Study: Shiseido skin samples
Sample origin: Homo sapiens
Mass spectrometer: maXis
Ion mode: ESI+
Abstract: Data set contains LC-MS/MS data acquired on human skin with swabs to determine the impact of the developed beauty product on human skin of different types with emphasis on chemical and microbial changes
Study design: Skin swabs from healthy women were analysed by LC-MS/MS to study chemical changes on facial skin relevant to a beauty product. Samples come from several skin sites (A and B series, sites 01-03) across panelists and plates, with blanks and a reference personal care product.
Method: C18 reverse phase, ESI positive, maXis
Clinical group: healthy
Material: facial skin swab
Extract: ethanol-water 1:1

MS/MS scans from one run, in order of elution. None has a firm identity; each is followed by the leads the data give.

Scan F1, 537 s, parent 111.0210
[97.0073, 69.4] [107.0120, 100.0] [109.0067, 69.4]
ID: Best ion formula, uncertain: C2H8O3P+. This scan alone may not settle the call.

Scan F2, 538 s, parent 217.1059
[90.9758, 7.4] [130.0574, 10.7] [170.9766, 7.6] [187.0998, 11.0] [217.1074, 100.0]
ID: Reads as inorganic or metal-containing ion. This scan alone may not settle the call.

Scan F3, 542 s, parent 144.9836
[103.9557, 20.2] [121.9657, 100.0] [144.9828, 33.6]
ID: Best ion formula, uncertain: C5H2N2NaS+. This scan alone may not settle the call. Much of the strong signal is not assigned to this ion.

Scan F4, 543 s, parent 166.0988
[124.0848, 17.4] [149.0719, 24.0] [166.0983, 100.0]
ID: C8H12N3O+; most likely C8H11N3O as [M+H]+. No structure assigned. This scan alone may not settle the call.
Peak formulas, by exact mass: 149.0719 C8H9N2O+; 166.0983 C8H12N3O+ precursor

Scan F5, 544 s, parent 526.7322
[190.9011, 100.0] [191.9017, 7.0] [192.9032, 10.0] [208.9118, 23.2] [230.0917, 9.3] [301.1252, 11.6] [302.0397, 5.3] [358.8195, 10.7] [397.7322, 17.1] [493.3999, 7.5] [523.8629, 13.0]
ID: Reads as inorganic or metal-containing ion. This scan alone may not settle the call.

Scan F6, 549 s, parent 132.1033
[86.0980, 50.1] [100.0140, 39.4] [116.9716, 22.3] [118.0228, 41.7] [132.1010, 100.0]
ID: Ion formula C6H14NO2+; adduct and structure open. This scan alone may not settle the call.

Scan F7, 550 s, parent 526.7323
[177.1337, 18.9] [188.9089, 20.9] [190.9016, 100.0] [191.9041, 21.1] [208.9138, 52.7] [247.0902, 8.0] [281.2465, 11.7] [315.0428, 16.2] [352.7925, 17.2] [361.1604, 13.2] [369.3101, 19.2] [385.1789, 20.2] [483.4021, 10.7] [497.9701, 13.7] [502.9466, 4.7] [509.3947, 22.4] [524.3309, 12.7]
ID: Reads as inorganic or metal-containing ion. This scan alone may not settle the call.

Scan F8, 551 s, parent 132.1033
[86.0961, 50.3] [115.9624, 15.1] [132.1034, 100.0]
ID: [M+H]+ of C6H13NO2; a weak lead is Leucine, CC(C)CC(N)C(=O)O or something close to it. Likely class: Carboxylic acids and derivatives. This scan alone may not settle the call.
Peak formulas, by exact mass: 86.0961 C5H12N+; 132.1034 C6H14NO2+ precursor
Ranked candidates for C6H13NO2 [M+H]+: Leucine, CC(C)CC(N)C(=O)O (0.59); Isoleucine, CCC(C)C(N)C(=O)O (0.05); none of these (0.36)

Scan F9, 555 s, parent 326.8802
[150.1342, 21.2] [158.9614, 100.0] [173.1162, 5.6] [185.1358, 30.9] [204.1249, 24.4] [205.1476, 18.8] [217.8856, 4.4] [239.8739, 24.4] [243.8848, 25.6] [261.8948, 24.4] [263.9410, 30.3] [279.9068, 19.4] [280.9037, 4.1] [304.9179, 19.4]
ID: Reads as inorganic or metal-containing ion. This scan alone may not settle the call.

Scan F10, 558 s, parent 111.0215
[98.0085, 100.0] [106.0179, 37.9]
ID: Best ion formula, uncertain: C2H8O3P+. This scan alone may not settle the call.

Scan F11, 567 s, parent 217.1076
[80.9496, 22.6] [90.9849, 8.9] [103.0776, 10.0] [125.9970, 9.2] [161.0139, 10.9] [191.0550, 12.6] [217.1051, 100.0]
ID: Reads as inorganic or metal-containing ion. This scan alone may not settle the call.

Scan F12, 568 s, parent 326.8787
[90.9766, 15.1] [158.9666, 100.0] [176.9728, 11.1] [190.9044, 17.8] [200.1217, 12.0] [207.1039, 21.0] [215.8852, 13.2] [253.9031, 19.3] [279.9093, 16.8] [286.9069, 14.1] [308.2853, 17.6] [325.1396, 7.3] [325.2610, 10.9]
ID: Reads as inorganic or metal-containing ion. This scan alone may not settle the call.

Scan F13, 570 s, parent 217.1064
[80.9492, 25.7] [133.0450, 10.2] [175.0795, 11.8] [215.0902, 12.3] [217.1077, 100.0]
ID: Reads as inorganic or metal-containing ion. This scan alone may not settle the call.

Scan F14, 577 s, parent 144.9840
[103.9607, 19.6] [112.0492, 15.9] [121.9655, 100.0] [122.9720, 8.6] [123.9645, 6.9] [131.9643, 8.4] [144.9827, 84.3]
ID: Best ion formula, uncertain: C5H2N2NaS+. This scan alone may not settle the call. Much of the strong signal is not assigned to this ion.

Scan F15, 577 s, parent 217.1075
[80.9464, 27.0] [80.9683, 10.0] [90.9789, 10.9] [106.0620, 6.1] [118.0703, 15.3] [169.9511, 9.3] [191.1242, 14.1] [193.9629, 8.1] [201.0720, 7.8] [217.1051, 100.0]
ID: Reads as inorganic or metal-containing ion. This scan alone may not settle the call.
